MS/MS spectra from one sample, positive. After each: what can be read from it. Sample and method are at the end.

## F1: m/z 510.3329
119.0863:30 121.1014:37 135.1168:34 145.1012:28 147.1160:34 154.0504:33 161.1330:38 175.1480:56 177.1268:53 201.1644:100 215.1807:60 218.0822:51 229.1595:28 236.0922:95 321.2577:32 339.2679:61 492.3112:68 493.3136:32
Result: Tentative composition C28H48NO5S+. Likely class: Steroids and steroid derivatives. Confidence 0.70. RT 6.4 min.
Assigned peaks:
492.3112: C28H46NO4S+ (loss of H2O)
321.2577: C21H37S+
177.1268: C12H17O+
175.1480: C13H19+
161.1330: C12H17+
154.0504: C7H8NO3+
147.1160: C11H15+
145.1012: C11H13+
135.1168: C10H15+
121.1014: C9H13+
119.0863: C9H11+

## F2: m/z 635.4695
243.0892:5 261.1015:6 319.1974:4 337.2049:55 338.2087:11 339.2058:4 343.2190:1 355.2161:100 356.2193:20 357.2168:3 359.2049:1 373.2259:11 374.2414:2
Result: Tentative composition C36H68KO6+. This ion alone may not settle the call. Some main peaks are unassigned, so the spectrum may be mixed. RT 7.1 min.

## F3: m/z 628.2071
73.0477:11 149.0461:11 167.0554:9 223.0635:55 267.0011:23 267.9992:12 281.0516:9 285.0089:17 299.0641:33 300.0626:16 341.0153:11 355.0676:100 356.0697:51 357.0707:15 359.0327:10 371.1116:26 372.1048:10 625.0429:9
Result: Likely siloxane background ion. Confidence 0.95. RT 9.5 min.

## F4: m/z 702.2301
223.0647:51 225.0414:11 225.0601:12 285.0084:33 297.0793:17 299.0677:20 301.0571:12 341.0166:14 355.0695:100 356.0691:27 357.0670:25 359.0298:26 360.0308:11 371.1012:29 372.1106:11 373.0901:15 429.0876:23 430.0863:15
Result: Likely siloxane background ion. Confidence 0.95. RT 10.1 min.

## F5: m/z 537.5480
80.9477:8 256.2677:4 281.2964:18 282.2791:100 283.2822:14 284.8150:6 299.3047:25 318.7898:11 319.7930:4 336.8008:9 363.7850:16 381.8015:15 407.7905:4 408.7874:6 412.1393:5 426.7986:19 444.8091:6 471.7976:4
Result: Likely inorganic or metal-containing ion. This scan alone may not settle the call. Confidence 0.51. RT 11.0 min.

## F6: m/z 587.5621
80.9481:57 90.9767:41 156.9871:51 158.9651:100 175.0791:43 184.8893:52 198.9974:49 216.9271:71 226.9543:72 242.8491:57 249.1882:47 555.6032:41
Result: Likely inorganic or metal-containing ion. This scan alone may not settle the call. Confidence 0.77. RT 11.2 min.

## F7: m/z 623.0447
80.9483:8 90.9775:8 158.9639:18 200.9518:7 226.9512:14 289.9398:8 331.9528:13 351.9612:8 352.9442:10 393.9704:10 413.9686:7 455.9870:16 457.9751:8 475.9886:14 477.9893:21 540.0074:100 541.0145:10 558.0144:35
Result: Likely inorganic or metal-containing ion. This scan alone may not settle the call. Confidence 0.78. RT 11.6 min.

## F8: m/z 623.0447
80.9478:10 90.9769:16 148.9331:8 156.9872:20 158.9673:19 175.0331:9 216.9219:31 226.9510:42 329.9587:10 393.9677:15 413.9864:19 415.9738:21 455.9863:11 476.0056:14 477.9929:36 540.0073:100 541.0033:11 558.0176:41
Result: Likely inorganic or metal-containing ion. This scan alone may not settle the call. Confidence 0.78. RT 12.1 min.

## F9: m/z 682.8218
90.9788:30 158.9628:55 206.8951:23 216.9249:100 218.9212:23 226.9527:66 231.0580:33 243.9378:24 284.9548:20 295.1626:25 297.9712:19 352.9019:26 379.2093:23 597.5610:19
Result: Likely inorganic or metal-containing ion. Confidence 0.80. RT 12.1 min.

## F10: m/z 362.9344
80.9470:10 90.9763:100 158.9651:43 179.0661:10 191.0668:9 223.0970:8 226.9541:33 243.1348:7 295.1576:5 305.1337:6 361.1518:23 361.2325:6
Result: Likely inorganic or metal-containing ion. Confidence 0.80. RT 12.1 min.

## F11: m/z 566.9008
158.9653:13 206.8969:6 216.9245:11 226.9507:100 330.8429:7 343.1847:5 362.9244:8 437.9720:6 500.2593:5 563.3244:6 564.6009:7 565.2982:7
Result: Likely inorganic or metal-containing ion. Confidence 0.80. RT 12.5 min.

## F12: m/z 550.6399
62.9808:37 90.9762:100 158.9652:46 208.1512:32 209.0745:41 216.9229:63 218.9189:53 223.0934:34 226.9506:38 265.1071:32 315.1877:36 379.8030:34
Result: Likely inorganic or metal-containing ion. This scan alone may not settle the call. Confidence 0.71. RT 12.6 min.

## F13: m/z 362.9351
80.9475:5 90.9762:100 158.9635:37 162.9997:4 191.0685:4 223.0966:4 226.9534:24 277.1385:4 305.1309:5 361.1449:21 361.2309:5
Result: Likely inorganic or metal-containing ion. Confidence 0.80. RT 12.7 min.

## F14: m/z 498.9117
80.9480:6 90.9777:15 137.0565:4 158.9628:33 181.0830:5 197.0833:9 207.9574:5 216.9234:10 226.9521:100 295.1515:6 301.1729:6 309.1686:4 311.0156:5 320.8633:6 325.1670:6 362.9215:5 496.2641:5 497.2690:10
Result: Likely inorganic or metal-containing ion. Confidence 0.80. RT 12.9 min.

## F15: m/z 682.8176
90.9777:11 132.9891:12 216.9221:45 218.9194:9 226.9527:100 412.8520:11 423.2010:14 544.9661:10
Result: Likely inorganic or metal-containing ion. Confidence 0.80. RT 13.0 min.

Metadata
Species: Homo sapiens
Instrument: maXis
Preparation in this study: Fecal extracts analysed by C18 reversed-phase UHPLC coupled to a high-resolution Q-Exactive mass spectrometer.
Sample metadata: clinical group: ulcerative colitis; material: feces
Data set: IBD Severity Part 2 Human Samples
Keywords: Human, IBD, Fecal, Serum
